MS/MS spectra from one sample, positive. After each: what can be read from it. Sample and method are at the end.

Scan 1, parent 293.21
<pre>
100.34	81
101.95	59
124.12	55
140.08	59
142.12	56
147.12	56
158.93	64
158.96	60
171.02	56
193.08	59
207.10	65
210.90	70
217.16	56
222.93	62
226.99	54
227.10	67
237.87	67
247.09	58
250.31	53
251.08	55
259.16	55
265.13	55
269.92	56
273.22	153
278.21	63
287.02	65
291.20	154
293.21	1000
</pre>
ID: Tentative composition C16H30NaO3+. This ion alone may not settle the call. Retention 4.4 min.

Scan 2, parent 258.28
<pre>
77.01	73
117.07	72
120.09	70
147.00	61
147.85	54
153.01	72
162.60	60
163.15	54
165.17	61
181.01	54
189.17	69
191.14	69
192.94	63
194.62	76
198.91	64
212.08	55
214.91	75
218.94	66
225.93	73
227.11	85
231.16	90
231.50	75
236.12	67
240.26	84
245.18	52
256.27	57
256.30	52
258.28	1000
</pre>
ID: Tentative composition C16H36NO+. A better scan would help confirm this. Retention 5.5 min.

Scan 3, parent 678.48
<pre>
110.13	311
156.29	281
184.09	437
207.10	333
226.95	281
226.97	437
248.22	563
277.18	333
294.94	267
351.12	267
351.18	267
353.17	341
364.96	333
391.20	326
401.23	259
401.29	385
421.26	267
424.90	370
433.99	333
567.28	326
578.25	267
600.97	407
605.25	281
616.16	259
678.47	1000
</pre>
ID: Tentative composition C35H68NO11+. A better scan would help confirm this. Retention 6.2 min.

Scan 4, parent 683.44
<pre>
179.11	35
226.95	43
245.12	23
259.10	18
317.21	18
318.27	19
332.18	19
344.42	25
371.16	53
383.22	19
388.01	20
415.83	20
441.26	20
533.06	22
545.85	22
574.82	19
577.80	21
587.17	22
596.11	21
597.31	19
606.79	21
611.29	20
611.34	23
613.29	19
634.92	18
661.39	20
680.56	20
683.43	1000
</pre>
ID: Tentative composition C35H64NaO11+. This ion alone may not settle the call. Retention 6.2 min.

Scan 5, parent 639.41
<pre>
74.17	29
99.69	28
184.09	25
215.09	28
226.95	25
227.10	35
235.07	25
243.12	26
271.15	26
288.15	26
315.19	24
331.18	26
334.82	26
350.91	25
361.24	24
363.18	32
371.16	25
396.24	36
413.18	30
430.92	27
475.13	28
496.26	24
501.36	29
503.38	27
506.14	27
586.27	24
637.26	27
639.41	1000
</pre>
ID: Tentative composition C33H60NaO10+. This ion alone may not settle the call. Retention 6.2 min.

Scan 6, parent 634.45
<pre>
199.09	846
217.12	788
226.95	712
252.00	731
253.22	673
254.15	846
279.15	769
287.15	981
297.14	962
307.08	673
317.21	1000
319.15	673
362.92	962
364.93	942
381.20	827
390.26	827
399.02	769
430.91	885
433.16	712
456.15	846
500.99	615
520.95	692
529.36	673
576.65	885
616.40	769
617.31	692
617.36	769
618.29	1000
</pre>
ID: Tentative composition C33H64NO10+. A better scan would help confirm this. Retention 6.2 min.

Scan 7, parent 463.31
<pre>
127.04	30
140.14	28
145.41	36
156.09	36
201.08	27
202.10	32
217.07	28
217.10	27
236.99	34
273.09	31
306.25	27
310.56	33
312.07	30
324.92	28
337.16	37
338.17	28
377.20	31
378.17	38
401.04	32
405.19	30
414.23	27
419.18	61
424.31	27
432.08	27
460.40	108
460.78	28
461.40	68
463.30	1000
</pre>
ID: Tentative composition C25H44NaO6+. This ion alone may not settle the call. Retention 6.3 min.

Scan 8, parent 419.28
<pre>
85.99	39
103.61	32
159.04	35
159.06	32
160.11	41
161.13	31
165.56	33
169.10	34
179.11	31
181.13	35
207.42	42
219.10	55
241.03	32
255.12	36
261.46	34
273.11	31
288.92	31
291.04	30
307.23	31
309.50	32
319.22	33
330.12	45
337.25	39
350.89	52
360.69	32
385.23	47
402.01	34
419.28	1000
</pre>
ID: Tentative composition C23H40NaO5+. This ion alone may not settle the call. Retention 6.4 min.

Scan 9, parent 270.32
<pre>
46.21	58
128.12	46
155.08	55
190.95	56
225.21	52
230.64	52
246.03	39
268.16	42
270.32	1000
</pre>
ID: Tentative composition C18H40N+. A better scan would help confirm this. Retention 6.5 min.

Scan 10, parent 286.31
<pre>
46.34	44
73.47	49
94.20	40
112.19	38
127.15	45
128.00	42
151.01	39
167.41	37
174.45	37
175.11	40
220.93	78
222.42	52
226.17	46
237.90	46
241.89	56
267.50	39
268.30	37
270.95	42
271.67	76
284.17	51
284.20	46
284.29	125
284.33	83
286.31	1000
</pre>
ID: Tentative composition C18H40NO+. A better scan would help confirm this. Retention 8.3 min.

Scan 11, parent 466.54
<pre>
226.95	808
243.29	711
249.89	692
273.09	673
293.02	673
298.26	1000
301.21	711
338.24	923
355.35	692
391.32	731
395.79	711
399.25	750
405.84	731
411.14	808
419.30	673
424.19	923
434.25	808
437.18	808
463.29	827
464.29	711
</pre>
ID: Tentative composition C32H68N+. A better scan would help confirm this. Retention 9.5 min.

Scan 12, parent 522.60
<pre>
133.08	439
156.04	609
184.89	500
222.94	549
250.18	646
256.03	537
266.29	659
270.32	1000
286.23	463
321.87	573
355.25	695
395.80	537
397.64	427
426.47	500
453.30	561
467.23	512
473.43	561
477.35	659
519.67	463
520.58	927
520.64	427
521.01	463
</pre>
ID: Tentative composition C36H76N+. A better scan would help confirm this. Retention 9.6 min.

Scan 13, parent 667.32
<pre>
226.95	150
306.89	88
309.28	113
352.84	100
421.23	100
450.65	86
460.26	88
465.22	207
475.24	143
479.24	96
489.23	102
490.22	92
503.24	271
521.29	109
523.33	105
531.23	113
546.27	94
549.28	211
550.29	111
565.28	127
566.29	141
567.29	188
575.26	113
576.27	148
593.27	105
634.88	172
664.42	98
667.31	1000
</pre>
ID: Likely formula C38H42N4O7 ([M+H]+, ion C38H43N4O7+). A better scan would help confirm this. Retention 9.8 min.
Candidates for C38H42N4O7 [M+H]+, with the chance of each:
  0.36 C=Cc1c(C)c2cc3nc(c4c5nc(cc6[nH]c(cc1[nH]2)c(C)c6CC)C(C)=C5C(=O)OC4(O)C(=O)OCC)C(CCC(=O)OCC)C3C
  0.05 COC(=O)CCC1=C(C)C2=NC1=CC1=NC(=Cc3[nH]c(c(=C(C)O)c3C)=CC3=NC(=C2)C(CCC(=O)OC)=C3C)C(C)=C1CCC(=O)OC
  0.03 CCOC(=O)CC(O)=c1c(C)c2[nH]c1=CC1=NC(=CC3=NC(=CC4=NC(=C2)C(C)=C4CCC(=O)OC)C(CCC(=O)OC)=C3C)C(C)=C1C
  0.56 not listed

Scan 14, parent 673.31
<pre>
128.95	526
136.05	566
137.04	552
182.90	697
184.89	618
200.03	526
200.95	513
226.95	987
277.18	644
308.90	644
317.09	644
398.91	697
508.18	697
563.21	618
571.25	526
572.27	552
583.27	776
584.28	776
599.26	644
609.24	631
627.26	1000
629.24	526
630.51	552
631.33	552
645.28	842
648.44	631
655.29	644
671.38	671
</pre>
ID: Tentative composition C38H42N4NaO6+. A better scan would help confirm this. Retention 9.9 min.

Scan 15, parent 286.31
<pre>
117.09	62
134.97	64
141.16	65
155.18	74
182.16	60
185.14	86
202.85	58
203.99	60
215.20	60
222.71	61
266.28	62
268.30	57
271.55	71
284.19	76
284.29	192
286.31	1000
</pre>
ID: Tentative composition C18H40NO+. A better scan would help confirm this. Retention 9.9 min.

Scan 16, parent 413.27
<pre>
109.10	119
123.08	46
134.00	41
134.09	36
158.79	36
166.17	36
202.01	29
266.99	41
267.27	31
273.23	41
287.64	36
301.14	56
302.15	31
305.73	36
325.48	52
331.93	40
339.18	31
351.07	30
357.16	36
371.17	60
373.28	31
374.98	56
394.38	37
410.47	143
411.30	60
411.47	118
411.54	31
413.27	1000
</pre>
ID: Tentative composition C24H38NaO4+. A better scan would help confirm this. Retention 10.0 min.

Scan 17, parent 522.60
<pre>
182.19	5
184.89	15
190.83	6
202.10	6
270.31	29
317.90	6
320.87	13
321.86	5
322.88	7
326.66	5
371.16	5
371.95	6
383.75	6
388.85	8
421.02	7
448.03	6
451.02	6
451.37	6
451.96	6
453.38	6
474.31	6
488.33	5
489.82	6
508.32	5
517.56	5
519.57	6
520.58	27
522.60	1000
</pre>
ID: Tentative composition C36H76N+. A better scan would help confirm this. Retention 10.0 min.

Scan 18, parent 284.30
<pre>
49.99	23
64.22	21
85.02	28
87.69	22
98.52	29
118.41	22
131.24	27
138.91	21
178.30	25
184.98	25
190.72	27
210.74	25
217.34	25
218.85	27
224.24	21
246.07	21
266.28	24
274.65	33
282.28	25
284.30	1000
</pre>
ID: Tentative composition C18H38NO+. A better scan would help confirm this. Retention 10.0 min.

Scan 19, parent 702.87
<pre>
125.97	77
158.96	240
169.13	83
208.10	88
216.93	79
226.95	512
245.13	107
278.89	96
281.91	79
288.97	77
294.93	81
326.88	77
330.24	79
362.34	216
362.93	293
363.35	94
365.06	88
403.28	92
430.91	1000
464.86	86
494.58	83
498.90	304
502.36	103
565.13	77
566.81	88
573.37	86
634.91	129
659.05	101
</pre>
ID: Reads as salt cluster ion (C10H6O16F6Na9+). A better scan would help confirm this. Retention 10.4 min.

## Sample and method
Source: Cyanobacteria
Instrument: maXis
Preparation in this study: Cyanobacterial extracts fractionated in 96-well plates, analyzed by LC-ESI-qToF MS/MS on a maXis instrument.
Method: LC-ESI-qToF MS/MS, maXis
Title: Cyanobacteria
MassIVE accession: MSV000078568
